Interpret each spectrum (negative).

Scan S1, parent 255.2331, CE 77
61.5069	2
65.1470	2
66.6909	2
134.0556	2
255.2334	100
Ion formula probably C16H31O2-. A better scan would help confirm this. Retention 19.3 min.

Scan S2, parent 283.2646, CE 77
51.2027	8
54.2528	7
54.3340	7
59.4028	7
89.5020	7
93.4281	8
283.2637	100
Composition C18H35O2-; not identified further. A better scan would help confirm this. Retention 19.3 min.

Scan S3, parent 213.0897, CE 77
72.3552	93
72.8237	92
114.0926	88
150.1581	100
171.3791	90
Ion formula probably C10H9N6-. A better scan would help confirm this. Much of the strong signal is not assigned to this ion. Retention 19.3 min.

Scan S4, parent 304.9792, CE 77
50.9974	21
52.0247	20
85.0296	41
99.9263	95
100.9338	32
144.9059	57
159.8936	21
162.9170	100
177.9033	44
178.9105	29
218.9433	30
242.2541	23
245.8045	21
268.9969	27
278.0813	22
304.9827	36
Reads as inorganic or metal-containing ion. Confidence 0.80. Retention 19.3 min.

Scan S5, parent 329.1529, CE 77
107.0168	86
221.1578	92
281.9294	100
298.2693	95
Ion formula probably C17H26ClO4-. A better scan would help confirm this. Much of the strong signal is not assigned to this ion. Retention 19.3 min.

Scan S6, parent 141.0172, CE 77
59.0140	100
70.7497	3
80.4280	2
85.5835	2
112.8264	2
Ion formula probably C4H6NaO4-. This ion alone may not settle the call. Confidence 0.86. Retention 19.3 min.
Peak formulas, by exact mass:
- m/z 59.0140 C2H3O2- (C2H3NaO2 lost)

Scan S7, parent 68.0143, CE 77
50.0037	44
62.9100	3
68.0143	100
Likely formula C3H3NO ([M-H]-, ion C3H2NO-). A better scan would help confirm this. Confidence 0.84. Retention 19.3 min.
Peak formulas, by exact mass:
- m/z 50.0037 C3N- (H2O lost)
- m/z 68.0143 C3H2NO- precursor

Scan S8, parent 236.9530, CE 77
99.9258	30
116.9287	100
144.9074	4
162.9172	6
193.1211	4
Reads as metal adduct ion. Confidence 0.53. Retention 19.3 min.

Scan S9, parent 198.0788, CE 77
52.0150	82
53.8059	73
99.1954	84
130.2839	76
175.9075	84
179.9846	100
Composition C10H8N5-; not identified further. A better scan would help confirm this. Much of the strong signal is not assigned to this ion. Retention 19.3 min.

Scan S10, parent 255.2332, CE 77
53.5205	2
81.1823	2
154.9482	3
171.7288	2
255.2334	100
Composition C16H31O2-; not identified further. A better scan would help confirm this. Retention 19.4 min.

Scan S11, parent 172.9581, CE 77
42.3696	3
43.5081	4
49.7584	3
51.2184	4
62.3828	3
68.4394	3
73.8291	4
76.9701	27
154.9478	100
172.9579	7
Ion formula probably C2H5O5S2-. A better scan would help confirm this. Confidence 0.84. Retention 19.4 min.
Peak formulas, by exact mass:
- m/z 76.9701 CHO2S- (CH4O3S lost)
- m/z 154.9478 C2H3O4S2- (H2O lost)
- m/z 172.9579 C2H5O5S2- precursor

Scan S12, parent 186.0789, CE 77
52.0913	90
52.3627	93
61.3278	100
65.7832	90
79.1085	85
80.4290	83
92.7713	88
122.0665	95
Composition C9H8N5-; not identified further. A better scan would help confirm this. Much of the strong signal is not assigned to this ion. Retention 19.4 min.

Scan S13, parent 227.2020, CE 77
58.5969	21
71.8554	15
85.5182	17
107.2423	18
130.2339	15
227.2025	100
Composition C14H27O2-; not identified further. A better scan would help confirm this. Retention 19.4 min.

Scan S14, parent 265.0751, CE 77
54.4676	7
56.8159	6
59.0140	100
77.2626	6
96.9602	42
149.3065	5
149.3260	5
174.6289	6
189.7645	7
Composition C10H17O6S-; not identified further. A better scan would help confirm this. Confidence 0.93. Retention 19.4 min.
Peak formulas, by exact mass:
- m/z 59.0140 C2H3O2-
- m/z 96.9602 HO4S-

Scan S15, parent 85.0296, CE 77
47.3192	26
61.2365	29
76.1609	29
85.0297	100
Ion formula probably C4H5O2-. A better scan would help confirm this. Retention 19.4 min.

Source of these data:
Organism: Escherichia coli
Instrument: Thermo Orbitrap Exploris 240
Strain: clinical isolate
Dose: 4x MIC
Time: 4 h
Material: bacterial cell pellet
Study: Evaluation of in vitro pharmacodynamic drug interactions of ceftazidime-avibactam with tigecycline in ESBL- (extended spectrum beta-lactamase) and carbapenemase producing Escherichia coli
